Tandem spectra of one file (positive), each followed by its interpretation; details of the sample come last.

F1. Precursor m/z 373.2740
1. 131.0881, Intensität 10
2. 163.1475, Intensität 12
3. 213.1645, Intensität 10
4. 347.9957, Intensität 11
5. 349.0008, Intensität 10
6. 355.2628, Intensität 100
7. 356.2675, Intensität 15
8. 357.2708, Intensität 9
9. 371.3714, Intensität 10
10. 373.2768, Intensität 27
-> Ion C24H37O3+, likely [M+H]+ of C24H36O3; structure open. Likely class: Steroids and steroid derivatives. (p = 0.78). It comes off at 5.1 min.
Peak formulas, by exact mass: 163.1475 = C12H19+ | 213.1645 = C16H21+ loss of C8H16O3 | 355.2628 = C24H35O2+ loss of H2O | 373.2768 = C24H37O3+ precursor

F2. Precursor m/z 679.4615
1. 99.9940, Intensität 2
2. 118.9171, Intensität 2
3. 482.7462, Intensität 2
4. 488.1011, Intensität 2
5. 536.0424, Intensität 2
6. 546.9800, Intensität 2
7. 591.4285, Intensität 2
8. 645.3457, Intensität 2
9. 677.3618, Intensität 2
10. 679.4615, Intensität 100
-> Tentative composition C33H68NaO12+. Another ion of the same compound would help confirm this. It comes off at 5.1 min.

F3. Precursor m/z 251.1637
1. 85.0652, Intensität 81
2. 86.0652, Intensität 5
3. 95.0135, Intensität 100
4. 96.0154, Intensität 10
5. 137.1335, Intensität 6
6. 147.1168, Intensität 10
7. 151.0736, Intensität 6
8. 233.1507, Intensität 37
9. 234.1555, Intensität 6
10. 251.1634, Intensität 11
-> Tentative composition C15H23O3+. (p = 0.65). It comes off at 5.2 min.
Peak formulas, by exact mass: 85.0652 = C5H9O+ loss of C10H14O2 | 95.0135 = C5H3O2+ loss of C10H20O | 137.1335 = C10H17+ loss of C5H6O3 | 147.1168 = C11H15+ loss of C4H8O3 | 251.1634 = C15H23O3+ precursor
Structure candidates for C15H22O3 [M+H]+, most likely first: Ipomoeamarone, CC(C)CC(=O)CC1(C)CCC(c2ccoc2)O1, p=11% | Myoporone, CC(C)CC(=O)CC(C)CCC(=O)c1ccoc1, p=6% | none of these, p=83%

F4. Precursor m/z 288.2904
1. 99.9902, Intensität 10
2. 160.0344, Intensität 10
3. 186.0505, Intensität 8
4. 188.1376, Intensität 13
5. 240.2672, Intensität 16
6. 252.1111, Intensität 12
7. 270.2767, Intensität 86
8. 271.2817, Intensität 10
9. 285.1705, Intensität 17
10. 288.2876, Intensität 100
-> Formula: undetermined. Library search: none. It comes off at 5.2 min.

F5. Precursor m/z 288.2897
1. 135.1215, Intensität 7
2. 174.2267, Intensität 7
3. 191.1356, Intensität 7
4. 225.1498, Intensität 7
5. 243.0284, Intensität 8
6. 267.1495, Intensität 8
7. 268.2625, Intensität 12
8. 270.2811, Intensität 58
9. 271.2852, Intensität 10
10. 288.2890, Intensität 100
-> Tentative composition C17H38NO2+. It comes off at 5.2 min.

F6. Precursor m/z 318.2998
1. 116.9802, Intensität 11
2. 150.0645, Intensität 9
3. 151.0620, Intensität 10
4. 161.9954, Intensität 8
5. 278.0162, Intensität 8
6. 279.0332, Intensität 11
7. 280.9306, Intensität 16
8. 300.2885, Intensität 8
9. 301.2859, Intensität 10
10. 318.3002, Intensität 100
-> Tentative composition C18H40NO3+. It comes off at 5.2 min.

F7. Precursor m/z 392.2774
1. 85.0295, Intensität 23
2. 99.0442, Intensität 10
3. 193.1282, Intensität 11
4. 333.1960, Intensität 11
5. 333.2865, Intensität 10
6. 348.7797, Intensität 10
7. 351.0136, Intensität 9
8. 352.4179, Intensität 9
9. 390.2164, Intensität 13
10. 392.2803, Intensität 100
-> Low-mass fragments fit 99.0442 C5H7O2+. Formula: undetermined. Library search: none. It comes off at 5.2 min.

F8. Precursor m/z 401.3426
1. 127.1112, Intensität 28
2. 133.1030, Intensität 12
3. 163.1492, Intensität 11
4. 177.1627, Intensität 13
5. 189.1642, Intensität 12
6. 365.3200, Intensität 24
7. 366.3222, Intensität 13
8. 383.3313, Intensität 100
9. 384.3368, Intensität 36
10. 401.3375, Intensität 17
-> The ion is C27H45O2+. This scan alone may not settle the call. (p = 0.98). It comes off at 5.3 min.
Peak formulas, by exact mass: 127.1112 = C8H15O+ | 163.1492 = C12H19+ | 189.1642 = C14H21+ | 365.3200 = C27H41+ loss of 2 H2O | 383.3313 = C27H43O+ loss of H2O
Structure candidates for C27H44O2 [M+H]+, most likely first: alfacalcidol, C=C1C(=CC=C2CCCC3(C)C2CCC3C(C)CCCC(C)C)CC(O)CC1O, p=22% | 3beta-hydroxy-5-cholesten-26-al, CC(C=O)CCCC(C)C1CCC2C3CC=C4CC(O)CCC4(C)C3CCC12C, p=14% | cholesta-5,7-dien-3beta,25-diol, CC(CCCC(C)(C)O)C1CCC2C3=CC=C4CC(O)CCC4(C)C3CCC21C, p=13% | 25-epoxycholesterol, CC(CCC1OC1(C)C)C1CCC2C3CC=C4CC(O)CCC4(C)C3CCC12C, p=10% | none of these, p=41%

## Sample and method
Sample origin: Homo sapiens
Instrument: impact
Clinical group: healthy
Material: feces
Method: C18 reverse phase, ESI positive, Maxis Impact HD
Time: day 24
Extract: ethanol-water (9:1)
Study: Malawi Legume Study
Tags: Stool, metabolomics
